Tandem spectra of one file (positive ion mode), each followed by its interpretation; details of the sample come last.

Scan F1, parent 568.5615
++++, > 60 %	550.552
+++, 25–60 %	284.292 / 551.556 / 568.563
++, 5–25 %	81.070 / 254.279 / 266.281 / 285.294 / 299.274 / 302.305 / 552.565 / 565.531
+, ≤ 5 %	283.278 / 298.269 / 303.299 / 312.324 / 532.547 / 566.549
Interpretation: Mass differences fit H2O to 550.552. Low-mass fragments fit 81.070 C6H9+. Retention time: 538 s.

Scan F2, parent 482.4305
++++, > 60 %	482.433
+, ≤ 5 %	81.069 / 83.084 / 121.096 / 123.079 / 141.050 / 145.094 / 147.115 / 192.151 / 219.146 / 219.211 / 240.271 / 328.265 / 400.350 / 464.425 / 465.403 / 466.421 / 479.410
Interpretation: Mass differences fit NH3 to 465.403. Low-mass fragments fit 121.096 C4H13N2O2+, 81.069 C6H9+. Retention time: 531 s.

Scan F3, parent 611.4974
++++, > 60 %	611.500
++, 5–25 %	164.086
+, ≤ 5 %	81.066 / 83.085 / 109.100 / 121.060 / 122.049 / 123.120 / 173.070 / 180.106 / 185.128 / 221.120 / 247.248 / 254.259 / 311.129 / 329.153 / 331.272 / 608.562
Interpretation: Tentative composition C38H68NaO4+. This ion alone may not settle the call. Retention time: 571 s.

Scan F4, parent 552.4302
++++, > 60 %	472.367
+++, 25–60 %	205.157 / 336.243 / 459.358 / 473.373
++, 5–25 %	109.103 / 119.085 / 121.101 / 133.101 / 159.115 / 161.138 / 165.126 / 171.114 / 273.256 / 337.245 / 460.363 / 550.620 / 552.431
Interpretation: Low-mass fragments fit 133.101 C10H13+, 121.101 C9H13+, 119.085 C9H11+. Retention time: 526 s.

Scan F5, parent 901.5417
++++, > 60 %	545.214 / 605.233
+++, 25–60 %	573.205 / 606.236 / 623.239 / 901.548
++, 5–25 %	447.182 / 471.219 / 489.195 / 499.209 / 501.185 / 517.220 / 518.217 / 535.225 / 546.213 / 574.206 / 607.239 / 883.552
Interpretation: C55H73N4O7+; most likely C55H72N4O7 as [M+H]+. No structure assigned. Retention time: 578 s.

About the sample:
Sample origin: Homo sapiens
Instrument: maXis
Method: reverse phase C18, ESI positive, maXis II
Clinical group: liver cirrhosis
Extract: methanol-water (1:1)
Material: feces
Project: twin study
MassIVE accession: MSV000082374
